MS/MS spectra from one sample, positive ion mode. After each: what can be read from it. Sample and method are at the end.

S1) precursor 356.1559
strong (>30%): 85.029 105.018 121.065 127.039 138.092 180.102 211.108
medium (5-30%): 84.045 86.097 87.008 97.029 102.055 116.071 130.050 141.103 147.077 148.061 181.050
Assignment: Ion formula C13H26NO10+; adduct and structure open. A better scan would help confirm this. RT 0.8 min.
Peaks:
  m/z 85.029 C4H5O2+
  m/z 87.008 C3H3O3+
  m/z 97.029 C5H5O2+
  m/z 105.018 C3H5O4+
  m/z 121.065 C8H9O+
  m/z 127.039 C6H7O3+
  m/z 180.102 C10H14NO2+ (loss of C3H12O8)
  m/z 181.050 C9H9O4+ (loss of C4H17NO6)

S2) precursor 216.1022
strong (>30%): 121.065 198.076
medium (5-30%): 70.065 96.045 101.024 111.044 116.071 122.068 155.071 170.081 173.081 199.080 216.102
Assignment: Likely formula C13H13NO2 ([M+H]+, ion C13H14NO2+). RT 0.8 min.
Possible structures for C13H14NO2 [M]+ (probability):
  Oc1ccc(CC[n+]2cccc(O)c2)cc1 (in silico) 0.19
  not listed 0.81
Peaks:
  m/z 70.065 C4H8N+ (loss of C9H6O2)
  m/z 96.045 C5H6NO+ (loss of C8H8O)
  m/z 111.044 C6H7O2+ (loss of C7H7N)
  m/z 116.071 C5H10NO2+ (loss of C8H4)
  m/z 121.065 C8H9O+ (loss of C5H5NO)
  m/z 216.102 precursor

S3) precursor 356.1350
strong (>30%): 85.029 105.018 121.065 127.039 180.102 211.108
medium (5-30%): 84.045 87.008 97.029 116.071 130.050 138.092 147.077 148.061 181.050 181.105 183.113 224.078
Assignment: Likely formula C16H21NO8 ([M+H]+, ion C16H22NO8+). RT 0.8 min.
Possible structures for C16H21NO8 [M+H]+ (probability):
  CC(=O)NCCc1ccc(OC2OC(C(=O)O)C(O)C(O)C2O)cc1 (in silico) 0.20
  not listed 0.80
Peaks:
  m/z 84.045 C4H6NO+
  m/z 85.029 C4H5O2+
  m/z 87.008 C3H3O3+
  m/z 97.029 C5H5O2+
  m/z 105.018 C3H5O4+
  m/z 116.071 C5H10NO2+
  m/z 121.065 C8H9O+
  m/z 127.039 C6H7O3+
  m/z 130.050 C5H8NO3+
  m/z 138.092 C8H12NO+
  m/z 148.061 C5H10NO4+
  m/z 180.102 C10H14NO2+ (loss of C6H8O6)
  m/z 181.050 C9H9O4+ (loss of C7H13NO4)

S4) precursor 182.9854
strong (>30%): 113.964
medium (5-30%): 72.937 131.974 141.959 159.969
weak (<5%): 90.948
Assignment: Reads as inorganic or metal-containing ion. RT 0.8 min.

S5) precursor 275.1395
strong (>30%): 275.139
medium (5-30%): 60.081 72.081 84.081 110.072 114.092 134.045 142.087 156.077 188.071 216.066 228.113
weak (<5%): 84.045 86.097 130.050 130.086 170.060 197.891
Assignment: Precursor loses C3H9N to 216.066. Small ions: 142.087 C7H12NO2+, 130.086 C6H12NO2+, 130.050 C5H8NO3+, 114.092 C6H12NO+, 110.072 C5H8N3+, 86.097 C5H12N+, 84.081 C5H10N+, 84.045 C4H6NO+, 72.081 C4H10N+, 60.081 C3H10N+. No formula scored well. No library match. RT 0.7 min.

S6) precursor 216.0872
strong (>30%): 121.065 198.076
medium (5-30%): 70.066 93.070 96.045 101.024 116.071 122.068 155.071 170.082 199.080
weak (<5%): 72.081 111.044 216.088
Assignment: [M+H]+ of C9H13NO5, probably Succinyl-L-proline, O=C(O)CCC(=O)N1CCCC1C(=O)O. RT 0.8 min.
Possible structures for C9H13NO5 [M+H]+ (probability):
  Succinyl-L-proline, O=C(O)CCC(=O)N1CCCC1C(=O)O 0.86
  not listed 0.14
Peaks:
  m/z 70.066 C4H8N+ pyrrolinium (proline/pyrrolidine immonium)
  m/z 72.081 C4H10N+ (loss of C5H4O5)
  m/z 93.070 C7H9+ (loss of C2H5NO5)
  m/z 96.045 C5H6NO+ (loss of C4H8O4)
  m/z 101.024 C4H5O3+ (loss of C5H9NO2)
  m/z 111.044 C6H7O2+ (loss of C3H7NO3)
  m/z 116.071 C5H10NO2+ (loss of C4H4O3)
  m/z 121.065 C8H9O+ (loss of CH5NO4)
  m/z 155.071 C8H11O3+ (loss of CH3NO2)
  m/z 170.082 C8H12NO3+ (loss of CH2O2)
  m/z 198.076 C9H12NO4+ (loss of H2O)
  m/z 216.088 precursor

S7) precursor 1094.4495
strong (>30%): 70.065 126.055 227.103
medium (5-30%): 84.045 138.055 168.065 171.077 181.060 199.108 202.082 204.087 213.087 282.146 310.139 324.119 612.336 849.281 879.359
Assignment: Small ions: 171.077 C7H11N2O3+, 168.065 C8H10NO3+, 138.055 C7H8NO2+, 126.055 C6H8NO2+, 84.045 C4H6NO+, 70.065 C4H8N+. No formula scored well. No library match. RT 0.8 min.

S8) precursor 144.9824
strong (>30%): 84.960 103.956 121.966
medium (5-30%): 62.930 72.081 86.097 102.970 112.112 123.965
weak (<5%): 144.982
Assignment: Reads as inorganic or metal-containing ion. RT 0.9 min.

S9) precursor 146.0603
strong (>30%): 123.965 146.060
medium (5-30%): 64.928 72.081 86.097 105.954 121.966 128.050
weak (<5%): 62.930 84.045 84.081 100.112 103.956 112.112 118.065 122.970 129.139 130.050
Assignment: Ion formula C9H8NO+; adduct and structure open. RT 0.8 min.

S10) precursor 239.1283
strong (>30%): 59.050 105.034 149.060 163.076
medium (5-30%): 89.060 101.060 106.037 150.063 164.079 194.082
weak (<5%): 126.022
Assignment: Best ion formula, uncertain: C13H19O4+. RT 0.8 min.
Peaks:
  m/z 59.050 C3H7O+ (loss of C10H12O3)
  m/z 89.060 C4H9O2+ (loss of C9H10O2)
  m/z 101.060 C5H9O2+ (loss of C8H10O2)
  m/z 105.034 C7H5O+ (loss of C6H14O3)
  m/z 149.060 C9H9O2+ (loss of C4H10O2)
  m/z 163.076 C10H11O2+ (loss of C3H8O2)

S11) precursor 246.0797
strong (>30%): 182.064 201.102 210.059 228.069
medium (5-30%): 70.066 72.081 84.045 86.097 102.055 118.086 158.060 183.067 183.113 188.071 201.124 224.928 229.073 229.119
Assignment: Likely formula C10H15NO4S ([M+H]+, ion C10H16NO4S+). RT 1.0 min.
Peaks:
  m/z 70.066 C4H8N+ (loss of C6H8O4S)
  m/z 72.081 C4H10N+ (loss of C6H6O4S)
  m/z 84.045 C4H6NO+ (loss of C6H10O3S)
  m/z 86.097 C5H12N+ (loss of C5H4O4S)
  m/z 102.055 C4H8NO2+ (loss of C6H8O2S)
  m/z 118.086 C5H12NO2+ (loss of C5H4O2S)
  m/z 158.060 C10H8NO+ (loss of H8O3S)
  m/z 182.064 C9H12NOS+ (loss of CH2O2 + H2O)
  m/z 210.059 C10H12NO2S+ (loss of 2 H2O)
  m/z 228.069 C10H14NO3S+ (loss of H2O)

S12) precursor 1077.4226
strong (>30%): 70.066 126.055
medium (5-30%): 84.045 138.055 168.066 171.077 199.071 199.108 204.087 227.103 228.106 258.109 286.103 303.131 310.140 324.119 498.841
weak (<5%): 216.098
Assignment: Small ions: 171.077 C7H11N2O3+, 168.066 C8H10NO3+, 138.055 C7H8NO2+, 126.055 C6H8NO2+, 84.045 C4H6NO+, 70.066 C4H8N+. No formula scored well. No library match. RT 0.8 min.

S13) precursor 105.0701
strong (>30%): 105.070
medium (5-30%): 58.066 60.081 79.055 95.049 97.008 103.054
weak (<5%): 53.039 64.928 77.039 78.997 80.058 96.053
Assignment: Ion formula C8H9+; adduct and structure open. A better scan would help confirm this. RT 0.7 min.

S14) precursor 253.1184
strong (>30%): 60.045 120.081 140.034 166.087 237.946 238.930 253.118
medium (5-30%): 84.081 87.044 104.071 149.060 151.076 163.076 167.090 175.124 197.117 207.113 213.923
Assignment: [M+H]+ of C12H16N2O4; probably Ser-phe, NC(CO)C(=O)NC(Cc1ccccc1)C(=O)O or a near isomer. RT 0.8 min.
Possible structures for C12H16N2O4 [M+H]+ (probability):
  Ser-phe, NC(CO)C(=O)NC(Cc1ccccc1)C(=O)O 0.46
  not listed 0.54
Peaks:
  m/z 60.045 C2H6NO+ (loss of C10H11NO3)
  m/z 84.081 C5H10N+ (loss of C7H7NO4)
  m/z 87.044 C4H7O2+ (loss of C8H10N2O2)
  m/z 104.071 C4H10NO2+ (loss of C8H7NO2)
  m/z 120.081 C8H10N+ (loss of C4H7NO4)
  m/z 140.034 C6H6NO3+ (loss of C6H11NO)
  m/z 149.060 C9H9O2+ (loss of C3H8N2O2)
  m/z 151.076 C9H11O2+ (loss of C3H6N2O2)
  m/z 163.076 C10H11O2+ (loss of C2H6N2O2)
  m/z 166.087 C9H12NO2+ (loss of C3H5NO2)
  m/z 175.124 C11H15N2+ (loss of CH2O4)
  m/z 197.117 C11H17O3+ (loss of CN2O)
  m/z 207.113 C11H15N2O2+ (loss of CH2O2)
  m/z 253.118 precursor

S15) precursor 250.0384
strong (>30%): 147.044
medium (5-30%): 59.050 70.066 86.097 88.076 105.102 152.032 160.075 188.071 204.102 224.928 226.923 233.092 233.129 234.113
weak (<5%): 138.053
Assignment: Small ions: 88.076 C4H10NO+, 70.066 C4H8N+. No formula scored well. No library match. RT 1.0 min.

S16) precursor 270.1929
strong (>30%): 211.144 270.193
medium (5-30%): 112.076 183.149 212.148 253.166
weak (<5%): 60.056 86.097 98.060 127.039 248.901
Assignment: Tentatively cyclo(L-Leu-Arg), CC(C)CC1NC(=O)C(CCCNC(=N)N)NC1=O or a related isomer (C12H23N5O2, [M+H]+). RT 0.7 min.
Possible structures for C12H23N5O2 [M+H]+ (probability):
  cyclo(L-Leu-Arg), CC(C)CC1NC(=O)C(CCCNC(=N)N)NC1=O 0.36
  CCC(C)C1NC(=O)C(CCCNC(=N)N)NC1=O (in silico) 0.08
  not listed 0.56
Peaks:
  m/z 86.097 C5H12N+ (loss of C7H12N4O2)
  m/z 98.060 C5H8NO+ (loss of C7H16N4O)
  m/z 112.076 C6H10NO+ (loss of C6H14N4O)
  m/z 183.149 C10H19N2O+ (loss of C2H5N3O)
  m/z 211.144 C11H19N2O2+ (loss of CH5N3)
  m/z 253.166 C12H21N4O2+ (loss of NH3)
  m/z 270.193 precursor

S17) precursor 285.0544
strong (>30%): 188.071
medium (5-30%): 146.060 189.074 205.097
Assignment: [M+H]+ of C11H12N2O5S, probably 3-(1H-indol-3-yl)-2-(sulfoamino)propanoic acid, O=C(O)C(Cc1c[nH]c2ccccc12)NS(=O)(=O)O. RT 0.7 min.
Possible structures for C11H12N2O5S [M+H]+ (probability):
  3-(1H-indol-3-yl)-2-(sulfoamino)propanoic acid, O=C(O)C(Cc1c[nH]c2ccccc12)NS(=O)(=O)O 0.71
  not listed 0.29
Peaks:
  m/z 146.060 C9H8NO+ (loss of C2H5NO4S)
  m/z 188.071 C11H10NO2+ (loss of H3NO3S)
  m/z 205.097 C11H13N2O2+ (loss of SO3)

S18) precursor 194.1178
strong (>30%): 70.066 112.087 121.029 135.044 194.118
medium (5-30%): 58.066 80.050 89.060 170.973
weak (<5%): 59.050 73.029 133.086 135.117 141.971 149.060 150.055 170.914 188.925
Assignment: Likely formula C11H15NO2 ([M+H]+, ion C11H16NO2+). A better scan would help confirm this. RT 0.8 min.
Peaks:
  m/z 58.066 C3H8N+ (loss of C8H8O2)
  m/z 59.050 C3H7O+ (loss of C8H9NO)
  m/z 70.066 C4H8N+ (loss of C7H8O2)
  m/z 73.029 C3H5O2+ (loss of C8H11N)
  m/z 80.050 C5H6N+ (loss of C6H10O2)
  m/z 121.029 C7H5O2+ (loss of C4H11N)
  m/z 135.044 C8H7O2+ (loss of C3H9N)
  m/z 135.117 C10H15+ (loss of CHNO2)
  m/z 149.060 C9H9O2+ (loss of C2H7N)
  m/z 150.055 C8H8NO2+ (loss of C3H8)
  m/z 194.118 precursor

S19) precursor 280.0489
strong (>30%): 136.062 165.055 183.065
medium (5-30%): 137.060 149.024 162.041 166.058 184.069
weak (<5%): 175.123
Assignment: Best ion formula, uncertain: C9H14NO7S+. Some main peaks are unassigned, so the spectrum may be mixed. RT 1.0 min.

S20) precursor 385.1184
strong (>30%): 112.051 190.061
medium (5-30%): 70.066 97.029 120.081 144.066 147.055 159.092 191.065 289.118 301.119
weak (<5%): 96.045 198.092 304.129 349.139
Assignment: Small ions: 159.092 C10H11N2+, 144.066 C6H10NO3+, 120.081 C8H10N+, 112.051 C4H6N3O+, 97.029 C5H5O2+, 70.066 C4H8N+. Ranked ion formulas (unconfirmed): C15H21N4O6S+ 0.21. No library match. RT 0.8 min.

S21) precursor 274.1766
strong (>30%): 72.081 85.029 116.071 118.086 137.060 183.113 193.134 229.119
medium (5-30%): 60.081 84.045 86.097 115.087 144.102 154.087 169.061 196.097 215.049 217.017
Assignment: Likely formula C12H23N3O4 ([M+H]+, ion C12H24N3O4+). A better scan would help confirm this. RT 1.0 min.
Peaks:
  m/z 60.081 C3H10N+
  m/z 72.081 C4H10N+
  m/z 84.045 C4H6NO+ (loss of C8H18N2O3)
  m/z 85.029 C4H5O2+ (loss of C8H19N3O2)
  m/z 86.097 C5H12N+ (loss of C7H12N2O4)
  m/z 115.087 C5H11N2O+ (loss of C7H13NO3)
  m/z 116.071 C5H10NO2+ (loss of C7H14N2O2)
  m/z 118.086 C5H12NO2+ (loss of C7H12N2O2)
  m/z 137.060 C8H9O2+ (loss of C4H15N3O2)
  m/z 144.102 C7H14NO2+ (loss of C5H10N2O2)
  m/z 154.087 C8H12NO2+ (loss of C4H12N2O2)
  m/z 183.113 C9H15N2O2+ (loss of C3H9NO2)
  m/z 193.134 C11H17N2O+ (loss of CH7NO3)
  m/z 196.097 C10H14NO3+ (loss of C2H10N2O)
  m/z 229.119 C10H17N2O4+ (loss of C2H7N)

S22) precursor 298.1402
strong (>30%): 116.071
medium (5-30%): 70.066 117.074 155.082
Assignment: Likely formula C13H19N3O5 ([M+H]+, ion C13H20N3O5+). RT 0.7 min.
Possible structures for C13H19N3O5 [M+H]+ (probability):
  CC(NC(=O)C1CCC(=O)N1)C(=O)N1CCCC1C(=O)O (in silico) 0.22
  not listed 0.78
Peaks:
  m/z 70.066 C4H8N+
  m/z 116.071 C5H10NO2+ (loss of C8H10N2O3)
  m/z 155.082 C7H11N2O2+ (loss of C6H9NO3)

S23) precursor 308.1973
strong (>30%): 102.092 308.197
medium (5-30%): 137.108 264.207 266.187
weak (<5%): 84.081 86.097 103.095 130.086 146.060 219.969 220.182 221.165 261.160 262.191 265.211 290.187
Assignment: Ion formula C16H26N3O3+; adduct and structure open. A better scan would help confirm this. RT 0.8 min.
Peaks:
  m/z 84.081 C5H10N+
  m/z 86.097 C5H12N+
  m/z 102.092 C5H12NO+
  m/z 130.086 C6H12NO2+ (loss of C10H14N2O)
  m/z 137.108 C8H13N2+ (loss of C8H13NO3)
  m/z 146.060 C9H8NO+ (loss of C7H18N2O2)
  m/z 220.182 C13H22N3+ (loss of C3H4O3)
  m/z 221.165 C13H21N2O+ (loss of C3H5NO2)
  m/z 261.160 C15H21N2O2+ (loss of CH5NO)
  m/z 262.191 C15H24N3O+ (loss of CH2O2)
  m/z 264.207 C15H26N3O+ (loss of CO2)
  m/z 266.187 C14H24N3O2+ (loss of C2H2O)
  m/z 290.187 C16H24N3O2+ (loss of H2O)
  m/z 308.197 precursor

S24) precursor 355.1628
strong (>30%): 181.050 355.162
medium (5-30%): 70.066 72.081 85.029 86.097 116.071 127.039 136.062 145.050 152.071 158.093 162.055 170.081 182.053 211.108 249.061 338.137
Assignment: Likely formula C15H22N4O6 ([M+H]+, ion C15H23N4O6+). RT 0.9 min.
Peaks:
  m/z 70.066 C4H8N+
  m/z 72.081 C4H10N+
  m/z 85.029 C4H5O2+
  m/z 86.097 C5H12N+
  m/z 116.071 C5H10NO2+
  m/z 127.039 C6H7O3+
  m/z 145.050 C6H9O4+
  m/z 152.071 C8H10NO2+
  m/z 158.093 C6H12N3O2+ (loss of C9H11NO4)
  m/z 162.055 C9H8NO2+ (loss of C6H15N3O4)
  m/z 170.081 C8H12NO3+ (loss of C7H11N3O3)
  m/z 181.050 C9H9O4+ (loss of C6H14N4O2)
  m/z 211.108 C10H15N2O3+ (loss of C5H8N2O3)
  m/z 355.162 precursor

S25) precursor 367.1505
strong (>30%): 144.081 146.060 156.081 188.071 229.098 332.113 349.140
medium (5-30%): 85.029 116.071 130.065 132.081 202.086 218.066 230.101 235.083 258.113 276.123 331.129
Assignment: [M+H]+ of C17H22N2O7; probably 1-beta-D-Glucopyranosyl-L-tryptophan, NC(Cc1cn(C2OC(CO)C(O)C(O)C2O)c2ccccc12)C(=O)O or a near isomer. RT 0.9 min.
Possible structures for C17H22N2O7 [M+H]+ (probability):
  Tryptophan 2-C-mannoside, NC(Cc1c(C2OC(CO)C(O)C(O)C2O)[nH]c2ccccc12)C(=O)O 0.30
  1-beta-D-Glucopyranosyl-L-tryptophan, NC(Cc1cn(C2OC(CO)C(O)C(O)C2O)c2ccccc12)C(=O)O 0.22
  O=C(O)C1Cc2c([nH]c3ccccc23)C(C(O)C(O)C(O)C(O)CO)N1 0.03
  not listed 0.45
Peaks:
  m/z 85.029 C4H5O2+
  m/z 116.071 C5H10NO2+
  m/z 130.065 C9H8N+
  m/z 132.081 C9H10N+
  m/z 144.081 C10H10N+
  m/z 146.060 C9H8NO+
  m/z 156.081 C11H10N+
  m/z 188.071 C11H10NO2+ (loss of C6H13NO5)
  m/z 202.086 C12H12NO2+ (loss of C5H11NO5)
  m/z 218.066 C8H12NO6+ (loss of C9H11NO)
  m/z 229.098 C13H13N2O2+ (loss of C4H10O5)
  m/z 258.113 C15H16NO3+ (loss of C2H7NO4)
  m/z 276.123 C15H18NO4+ (loss of C2H5NO3)
  m/z 331.129 C17H19N2O5+ (loss of 2 H2O)
  m/z 332.113 C17H18NO6+ (loss of H2O + NH3)
  m/z 349.140 C17H21N2O6+ (loss of H2O)

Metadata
Organism or sample type: Mus musculus
Acquired on: Q Exactive
Study design: Pregnant mouse dams were given ampicillin or PBS either before delivery (antepartum) or after birth (postpartum). Fecal and serum samples from dams and infants were profiled by untargeted LC-MS/MS over time to see how maternal antibiotics change the metabolome.
Material: feces
Method: C18 positive mode DDA Q Exactive
Dataset: Maternal Infant Mouse Antibiotics
